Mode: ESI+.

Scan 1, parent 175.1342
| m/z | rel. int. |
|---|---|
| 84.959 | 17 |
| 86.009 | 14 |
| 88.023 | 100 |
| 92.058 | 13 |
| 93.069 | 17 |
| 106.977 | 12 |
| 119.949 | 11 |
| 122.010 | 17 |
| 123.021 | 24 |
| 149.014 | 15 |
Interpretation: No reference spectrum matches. No formula scored well. Eluted at 31 s.

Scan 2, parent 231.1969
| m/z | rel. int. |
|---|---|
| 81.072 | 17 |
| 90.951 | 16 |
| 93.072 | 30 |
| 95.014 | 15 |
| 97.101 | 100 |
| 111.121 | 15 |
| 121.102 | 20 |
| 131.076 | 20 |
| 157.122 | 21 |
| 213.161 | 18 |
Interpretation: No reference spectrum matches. No formula scored well. Small ions: 97.101 C7H13+. Eluted at 25 s.

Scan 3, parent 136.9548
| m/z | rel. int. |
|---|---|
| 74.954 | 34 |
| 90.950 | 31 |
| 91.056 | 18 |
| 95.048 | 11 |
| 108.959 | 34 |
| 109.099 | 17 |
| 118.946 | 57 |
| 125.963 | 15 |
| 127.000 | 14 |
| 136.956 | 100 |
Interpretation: Likely inorganic or metal-containing ion. This scan alone may not settle the call. Eluted at 24 s.

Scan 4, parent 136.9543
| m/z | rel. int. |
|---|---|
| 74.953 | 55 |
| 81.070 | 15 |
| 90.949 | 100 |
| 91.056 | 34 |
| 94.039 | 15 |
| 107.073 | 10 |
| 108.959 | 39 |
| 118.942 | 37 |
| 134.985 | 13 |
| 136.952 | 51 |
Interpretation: Likely inorganic or metal-containing ion. Eluted at 25 s.

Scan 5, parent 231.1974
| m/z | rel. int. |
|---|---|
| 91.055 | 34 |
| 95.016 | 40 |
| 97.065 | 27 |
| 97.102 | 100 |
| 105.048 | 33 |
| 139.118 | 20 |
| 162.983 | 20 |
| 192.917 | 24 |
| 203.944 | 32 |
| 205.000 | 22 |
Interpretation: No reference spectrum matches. No formula scored well. Small ions: 97.102 C7H13+. Eluted at 26 s.

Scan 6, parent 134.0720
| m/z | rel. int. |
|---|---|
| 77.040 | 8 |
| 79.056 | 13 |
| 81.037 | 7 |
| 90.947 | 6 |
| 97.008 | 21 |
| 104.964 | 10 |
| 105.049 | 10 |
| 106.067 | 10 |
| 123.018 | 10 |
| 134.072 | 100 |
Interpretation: Tentative composition C7H8N3+. This scan alone may not settle the call. Eluted at 24 s.

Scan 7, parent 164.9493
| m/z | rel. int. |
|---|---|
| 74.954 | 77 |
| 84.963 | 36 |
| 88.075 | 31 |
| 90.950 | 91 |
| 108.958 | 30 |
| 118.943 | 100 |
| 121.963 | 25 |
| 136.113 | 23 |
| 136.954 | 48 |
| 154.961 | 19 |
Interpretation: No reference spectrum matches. No formula scored well. Mass differences fit CO to 136.954, CH2O2 to 118.943, C2H2O3 to 90.950. Eluted at 26 s.

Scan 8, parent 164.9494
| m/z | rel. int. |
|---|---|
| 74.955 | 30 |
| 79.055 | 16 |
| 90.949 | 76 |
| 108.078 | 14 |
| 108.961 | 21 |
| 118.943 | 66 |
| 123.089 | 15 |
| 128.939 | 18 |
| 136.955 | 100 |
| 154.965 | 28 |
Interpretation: Likely inorganic or metal-containing ion. This scan alone may not settle the call. Eluted at 29 s.

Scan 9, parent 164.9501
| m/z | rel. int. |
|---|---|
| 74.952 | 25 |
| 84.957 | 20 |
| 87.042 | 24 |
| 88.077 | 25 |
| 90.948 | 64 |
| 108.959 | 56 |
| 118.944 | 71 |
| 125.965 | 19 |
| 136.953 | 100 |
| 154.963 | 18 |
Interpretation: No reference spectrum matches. No formula scored well. Mass differences fit CH2O2 to 118.944. Eluted at 25 s.

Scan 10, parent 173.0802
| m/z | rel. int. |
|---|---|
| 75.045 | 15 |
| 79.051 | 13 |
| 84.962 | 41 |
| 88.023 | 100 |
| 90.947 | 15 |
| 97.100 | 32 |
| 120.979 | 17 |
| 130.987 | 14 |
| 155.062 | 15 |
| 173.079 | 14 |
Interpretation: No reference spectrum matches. No formula scored well. Small ions: 97.100 C7H13+, 75.045 C3H7O2+. Eluted at 24 s.

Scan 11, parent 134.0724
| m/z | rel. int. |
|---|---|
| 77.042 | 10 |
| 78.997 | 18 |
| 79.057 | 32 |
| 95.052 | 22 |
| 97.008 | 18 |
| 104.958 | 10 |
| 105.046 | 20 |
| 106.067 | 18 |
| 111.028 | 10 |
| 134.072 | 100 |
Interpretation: Tentative composition C7H8N3+. This scan alone may not settle the call. Much of the strong signal is not assigned to this ion. Eluted at 25 s.

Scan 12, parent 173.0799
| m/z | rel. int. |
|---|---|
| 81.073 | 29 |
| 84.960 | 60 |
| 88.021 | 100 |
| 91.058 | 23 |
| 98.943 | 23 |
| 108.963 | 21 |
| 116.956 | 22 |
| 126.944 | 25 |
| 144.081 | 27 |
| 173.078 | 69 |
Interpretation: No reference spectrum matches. No formula scored well. Eluted at 25 s.

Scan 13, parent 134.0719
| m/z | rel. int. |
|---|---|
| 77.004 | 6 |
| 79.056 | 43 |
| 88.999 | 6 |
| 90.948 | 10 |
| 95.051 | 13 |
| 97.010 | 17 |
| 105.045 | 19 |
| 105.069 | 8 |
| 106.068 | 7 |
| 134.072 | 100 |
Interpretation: Ion C7H8N3+, likely [M+H]+ of C7H7N3; structure open. Eluted at 27 s.

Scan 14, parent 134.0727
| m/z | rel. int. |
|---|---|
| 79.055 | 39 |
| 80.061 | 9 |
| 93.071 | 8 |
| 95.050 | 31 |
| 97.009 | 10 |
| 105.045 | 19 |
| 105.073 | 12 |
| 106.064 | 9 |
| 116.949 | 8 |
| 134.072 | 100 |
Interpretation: Tentative composition C7H8N3+. Eluted at 28 s.

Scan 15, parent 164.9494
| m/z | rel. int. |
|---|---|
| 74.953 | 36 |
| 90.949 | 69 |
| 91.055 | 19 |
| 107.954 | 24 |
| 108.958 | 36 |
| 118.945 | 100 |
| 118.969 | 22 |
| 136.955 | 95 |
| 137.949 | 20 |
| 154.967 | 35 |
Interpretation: Likely inorganic or metal-containing ion. This scan alone may not settle the call. Eluted at 30 s.

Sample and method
Instrument: maXis
Study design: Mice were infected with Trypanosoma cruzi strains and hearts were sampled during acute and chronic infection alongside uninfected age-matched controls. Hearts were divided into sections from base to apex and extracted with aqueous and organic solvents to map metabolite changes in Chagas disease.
Run type: blank
Study: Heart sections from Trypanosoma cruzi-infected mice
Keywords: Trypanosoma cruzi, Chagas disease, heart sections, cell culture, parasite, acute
